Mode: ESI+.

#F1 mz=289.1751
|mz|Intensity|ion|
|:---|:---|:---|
|55.0547|9|C4H7+|
|70.0653|9|C4H8N+|
|72.0809|9|C4H10N+|
|82.0651|7|C5H8N+|
|83.0490|5|C5H7O+|
|84.0444|5|C4H6NO+|
|84.0807|10|C5H10N+|
|87.0439|7|C4H7O2+|
|100.0756|33|C5H10NO+|
|101.0598|21|C5H9O2+|
|102.9638|4||
|118.0865|10|C5H12NO2+|
|126.0912|14|C7H12NO+|
|128.0709|6|C6H10NO2+|
|130.0863|9|C6H12NO2+|
|142.0858|6|C7H12NO2+|
|200.1279|100|C10H18NO3+ (loss of C3H7NO2)|
|208.8116|5||
|243.1709|5|C12H23N2O3+ (loss of CH2O2)|
|270.1703|5||
|272.1495|6|C13H22NO5+ (loss of NH3)|
|289.1754|32|C13H25N2O5+ precursor|
Assignment: C13H25N2O5+; most likely C13H24N2O5 as [M+H]+. No structure assigned. A better scan would help confirm this. RT 0.5 min.

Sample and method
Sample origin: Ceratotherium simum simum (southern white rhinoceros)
Acquired on: Q Exactive
Preparation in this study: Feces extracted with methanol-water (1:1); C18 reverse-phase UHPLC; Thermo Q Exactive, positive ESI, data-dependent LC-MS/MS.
Sample: extract: methanol-water (1:1); method: C18 reverse phase, positive ESI, Q Exactive; setting: zoo; material: feces; health: healthy; sex: female; latitude and longitude as deposited: 32.88 N, 117.23 W
Study: SD Zoo - Rhino fecal samples 2019
MassIVE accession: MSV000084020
